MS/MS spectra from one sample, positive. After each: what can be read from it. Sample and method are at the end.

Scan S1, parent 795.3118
147.045 100 C9H7O2+
367.119 77 C21H19O6+
335.094 35
177.054 19
368.117 13 C23H16N2O3+•
303.068 10
336.086 8 C19H14NO5+
369.152 6
148.049 5
371.186 4 C22H27O5+
178.065 4
292.059 4
352.091 3
286.063 3
213.126 3
232.101 3
159.045 3
145.020 3
110.099 3
439.138 3
Interpretation: Best ion formula, uncertain: C44H47N2O12+. Estimated probability 0.61. Elutes at 4.8 min.

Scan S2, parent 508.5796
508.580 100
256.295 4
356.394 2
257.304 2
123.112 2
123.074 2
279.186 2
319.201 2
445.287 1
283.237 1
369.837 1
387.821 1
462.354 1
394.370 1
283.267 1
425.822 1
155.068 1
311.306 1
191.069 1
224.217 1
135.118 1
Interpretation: Best ion formula, uncertain: C35H74N+. This scan alone may not settle the call. Elutes at 8.2 min.

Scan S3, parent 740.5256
599.503 100 C39H67O4+
600.508 43
184.071 24
601.503 16
263.241 15
337.270 13
175.147 10
121.102 9 C9H13+
135.118 8 C10H15+
306.282 8 C20H36NO+
264.239 7
137.134 7
105.072 7
147.121 6
109.104 5
338.287 5 C24H36N+
108.091 5
265.242 4
177.163 4
193.162 4
149.131 4
319.258 4
695.451 4
101.071 4
599.392 4
95.073 4
161.135 4
185.082 4
149.044 4
644.455 3
125.001 3
376.303 3
163.150 3
109.067 3
323.153 3
133.098 3
Interpretation: The ion is C41H75NO8P+. Likely class: Glycerophospholipids. This scan alone may not settle the call. Estimated probability 0.97. Elutes at 7.5 min.

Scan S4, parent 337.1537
177.057 100 C13H7N+•
145.029 59 C9H5O2+
178.057 14
144.085 13
149.059 10
146.032 9
202.107 8
117.035 7 C8H5O+
134.035 7
255.083 5 C19H11O+ (CH10N2O2 lost)
177.025 5
175.015 4
118.037 4
121.101 4 C9H13+
177.098 4
147.081 4
204.114 3
182.154 3
186.055 3
203.101 3
145.004 3
135.043 3
227.147 3
Interpretation: Likely COc1cc(C=CC(=O)NCCc2c[nH]c3ccccc23)ccc1O (C20H20N2O3, [M+H]+). Estimated probability 0.72. Elutes at 4.4 min.
Structure candidates for C20H20N2O3 [M+H]+, most likely first: COc1cc(C=CC(=O)NCCc2c[nH]c3ccccc23)ccc1O: 0.72 | something else: 0.28

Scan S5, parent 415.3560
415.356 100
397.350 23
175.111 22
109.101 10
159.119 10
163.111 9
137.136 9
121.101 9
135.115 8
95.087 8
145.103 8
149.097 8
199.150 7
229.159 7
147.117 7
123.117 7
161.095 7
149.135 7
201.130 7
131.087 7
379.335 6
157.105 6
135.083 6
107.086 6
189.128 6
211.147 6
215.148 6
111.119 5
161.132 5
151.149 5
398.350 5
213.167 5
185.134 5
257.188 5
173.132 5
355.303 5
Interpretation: Likely formula C28H46O2 ([M+H]+, ion C28H47O2+). Elutes at 8.4 min.

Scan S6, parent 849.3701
177.055 100 C10H9O3+
325.106 62 C14H17N2O7+
351.086 56
147.045 51 C9H7O2+
439.185 48
235.145 36 C13H19N2O2+
261.123 35 C14H17N2O3+
291.134 35 C15H19N2O4+
265.156 22 C14H21N2O3+
673.325 14
326.111 14
352.091 13
849.369 11 precursor
440.183 10 C23H26N3O6+
674.326 9
703.338 9
178.060 9
413.208 8 C23H29N2O5+
218.121 7
704.349 7
585.216 6
266.158 6
293.080 6
248.125 6 C9H18N3O5+
615.223 6
307.100 6
559.247 5
422.161 5 C24H24NO6+
292.137 5
221.075 4
262.129 4
145.029 4 C9H5O2+
236.151 4
527.285 4
148.049 3
323.089 3
Interpretation: Likely formula C47H52N4O11 ([M+H]+, ion C47H53N4O11+). Estimated probability 0.78. Elutes at 4.4 min.

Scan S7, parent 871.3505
871.358 100 precursor
177.056 15 C10H9O3+
353.105 8
253.139 7 C9H21N2O6+
145.030 6 C9H5O2+
529.279 5
226.122 4
147.046 4
321.081 4
175.045 3
178.070 3
181.094 3 C4H13N4O4+
695.312 3
201.057 3
783.342 3
399.098 3
419.073 3
181.051 3
736.940 2
205.052 2
686.459 2
808.247 2
205.095 2
399.283 2
869.358 2
251.091 2
622.018 2
484.128 2
726.313 2
781.289 2
252.164 2 C17H20N2+•
457.105 2
611.258 2
167.076 2
191.074 2 C14H9N+•
399.216 2
Interpretation: Best ion formula, uncertain: C47H52N4NaO11+. This ion alone may not settle the call. Estimated probability 0.73. Elutes at 4.3 min.

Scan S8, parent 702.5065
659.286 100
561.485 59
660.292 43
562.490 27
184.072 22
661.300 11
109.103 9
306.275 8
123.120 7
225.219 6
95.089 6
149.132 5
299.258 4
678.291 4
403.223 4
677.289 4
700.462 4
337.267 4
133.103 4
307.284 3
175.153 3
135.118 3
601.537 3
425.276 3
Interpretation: The ion is C38H73NO8P+. This scan alone may not settle the call. Some main peaks are unassigned, so the spectrum may be mixed. Elutes at 7.5 min.

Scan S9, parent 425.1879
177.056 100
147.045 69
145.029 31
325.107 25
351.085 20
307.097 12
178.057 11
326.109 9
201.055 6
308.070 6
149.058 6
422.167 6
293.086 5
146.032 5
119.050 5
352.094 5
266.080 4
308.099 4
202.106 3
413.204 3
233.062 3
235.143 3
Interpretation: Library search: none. No confident formula. Elutes at 4.4 min.

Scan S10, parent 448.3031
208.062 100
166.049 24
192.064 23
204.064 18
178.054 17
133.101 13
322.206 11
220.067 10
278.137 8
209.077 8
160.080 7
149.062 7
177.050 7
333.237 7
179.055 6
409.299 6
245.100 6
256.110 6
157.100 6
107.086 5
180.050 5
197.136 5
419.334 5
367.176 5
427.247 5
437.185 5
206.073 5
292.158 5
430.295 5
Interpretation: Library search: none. No confident formula. By mass alone: 133.101 C10H13+, 107.086 C8H11+. Elutes at 5.9 min.

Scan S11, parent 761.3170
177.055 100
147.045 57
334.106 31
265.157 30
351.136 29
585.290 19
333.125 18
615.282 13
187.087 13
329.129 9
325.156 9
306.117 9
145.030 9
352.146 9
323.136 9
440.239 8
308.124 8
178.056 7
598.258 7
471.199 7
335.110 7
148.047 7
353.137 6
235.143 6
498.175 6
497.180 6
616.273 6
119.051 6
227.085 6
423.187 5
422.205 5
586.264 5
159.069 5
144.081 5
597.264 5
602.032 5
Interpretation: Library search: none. No confident formula. Losses from the precursor: C6H8O6 to 585.290. By mass alone: 144.081 C10H10N+. Elutes at 4.3 min.

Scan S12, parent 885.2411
885.242 100 precursor
177.056 34 C10H9O3+
343.075 25
344.075 10
579.149 8
199.035 8
178.057 5
597.130 4
145.028 3 C9H5O2+
883.358 3
335.150 3
119.051 3 C8H7O+
217.053 3
242.083 3
432.120 3
222.081 3
329.099 3
299.073 3
543.223 3
870.439 3
385.075 3 C14H18NaO11+
393.118 3
230.095 3
598.172 3
708.369 3
330.183 2
599.157 2
645.007 2
883.230 2
179.072 2 C10H11O3+
301.070 2
338.138 2
263.138 2
265.045 2
345.075 2
174.042 2
Interpretation: COc1cc(C=CC(=O)OCC2OC(COC(C)=O)(OC3OC(COC(C)=O)C(OC(C)=O)C(O)C3OC(C)=O)C(OC(=O)C=Cc3ccc(O)c(OC)c3)C2O)ccc1O or a close isomer (C40H46O21, [M+Na]+). Likely class: Carboxylic acids and derivatives. This scan alone may not settle the call. Estimated probability 0.90. Elutes at 4.7 min.
Structure candidates for C40H46O21 [M+Na]+, most likely first: COc1cc(C=CC(=O)OCC2OC(COC(C)=O)(OC3OC(COC(C)=O)C(OC(C)=O)C(O)C3OC(C)=O)C(OC(=O)C=Cc3ccc(O)c(OC)c3)C2O)ccc1O: 0.16 | COc1cc(C=CC(=O)OCC2OC(COC(C)=O)(OC3OC(COC(C)=O)C(O)C(OC(C)=O)C3OC(C)=O)C(OC(=O)C=Cc3ccc(O)c(OC)c3)C2O)ccc1O: 0.09 | COc1cc(C=CC(=O)OCC2OC(COC(C)=O)(OC3OC(COC(C)=O)C(OC(C)=O)C(OC(C)=O)C3O)C(OC(=O)C=Cc3ccc(O)c(OC)c3)C2O)ccc1O: 0.05 | COc1cc(C=CC(=O)OCC2OC(CO)(OC3OC(COC(C)=O)C(OC(C)=O)C(O)C3OC(C)=O)C(OC(=O)C=Cc3ccc(OC(C)=O)c(OC)c3)C2O)ccc1O (in silico): 0.04 | something else: 0.66

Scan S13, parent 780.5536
184.073 100
146.983 19 C2H5NaO4P+
597.487 12
780.549 9 precursor
721.479 8 C39H71NaO8P+ (C3H9N lost)
575.504 5
185.077 5
598.485 3
722.487 3
Interpretation: Best ion formula, uncertain: C42H80NNaO8P+. Likely class: Glycerophospholipids. Estimated probability 0.62. Elutes at 7.7 min.

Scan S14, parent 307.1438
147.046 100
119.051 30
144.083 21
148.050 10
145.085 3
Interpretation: The ion is C19H19N2O2+. This scan alone may not settle the call. Some main peaks are unassigned, so the spectrum may be mixed. Elutes at 4.3 min.

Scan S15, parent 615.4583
615.457 100
335.219 97 C18H32NaO4+
195.096 25
613.449 21
336.224 19
319.232 18
196.110 10 C11H16O3+•
209.117 9 C12H17O3+
337.231 9
333.202 8
613.397 7
179.091 7 C7H15O5+
251.129 7 C14H19O4+
235.129 6
205.201 6
185.093 6 C11H14NaO+
303.228 6
211.144 6
357.199 6
368.358 5
245.228 5 C18H29+
334.205 5
535.195 5
303.156 5 C16H24NaO4+
334.163 5
320.223 5
538.636 5
349.184 4
122.073 4
301.143 4
597.321 4
293.199 4 C14H29O6+
155.125 4
559.986 4
213.128 4 C15H17O+
317.223 4
Interpretation: Best ion formula, uncertain: C36H64NaO6+. Estimated probability 0.84. Elutes at 8.4 min.

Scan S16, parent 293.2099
107.051 100 C7H7O+
179.145 49
151.113 40 C10H15O+
145.101 36 C11H13+
107.087 35 C8H11+
105.070 33 C8H9+
119.087 33 C9H11+
131.088 31
229.193 22
163.109 22
117.072 18
133.102 18 C10H13+
164.115 17
121.102 17 C9H13+
109.102 16 C8H13+
277.219 16
95.087 15
139.112 15 C9H15O+
137.096 15 C9H13O+
147.115 15
161.131 13
121.070 12
135.117 12 C10H15+
123.119 12
125.097 12 C8H13O+
146.106 10
157.099 9
247.086 9
215.142 9 C15H19O+ (C3H10O2 lost)
275.196 9
95.049 9 C6H7O+
149.093 9
153.127 9 C10H17O+
111.088 8
181.102 8
141.102 8
Interpretation: Best ion formula, uncertain: C18H29O3+. This scan alone may not settle the call. Estimated probability 0.81. Elutes at 6.2 min.

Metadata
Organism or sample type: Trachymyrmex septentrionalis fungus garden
Mass spectrometer: maXis
Run details: extract: dichloromethane:methanol 2:1; material: fungus garden; method: C18 reversed phase, ESI positive, maXis Q-TOF
Data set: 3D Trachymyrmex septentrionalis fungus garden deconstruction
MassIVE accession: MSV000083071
